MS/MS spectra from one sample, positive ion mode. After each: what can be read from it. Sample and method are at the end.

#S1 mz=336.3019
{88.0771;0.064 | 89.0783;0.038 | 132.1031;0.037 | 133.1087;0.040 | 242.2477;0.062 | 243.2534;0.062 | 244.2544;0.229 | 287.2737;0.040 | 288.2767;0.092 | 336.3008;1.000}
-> Tentative composition C18H40NO4+. The selected precursor is its M+2 isotope peak. It comes off at 353 s.

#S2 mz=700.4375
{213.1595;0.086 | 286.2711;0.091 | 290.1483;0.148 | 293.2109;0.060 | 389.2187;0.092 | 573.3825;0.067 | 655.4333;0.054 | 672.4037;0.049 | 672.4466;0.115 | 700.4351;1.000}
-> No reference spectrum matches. No formula scored well. Mass differences fit C2H4 to 672.4037. It comes off at 350 s.

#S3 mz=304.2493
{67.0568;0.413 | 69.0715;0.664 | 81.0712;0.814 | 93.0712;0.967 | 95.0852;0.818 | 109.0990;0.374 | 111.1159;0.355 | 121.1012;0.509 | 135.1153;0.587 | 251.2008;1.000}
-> Tentative composition C16H34NO4+. Another ion of the same compound would help confirm this. It comes off at 350 s.

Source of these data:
Source given for the study: unidentified soil organisms
Acquired on: TripleTOF 5600
Sample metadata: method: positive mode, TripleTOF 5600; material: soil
Dataset: Nitrogen deposition soil samples
Tags: untargeted soil metabolomics
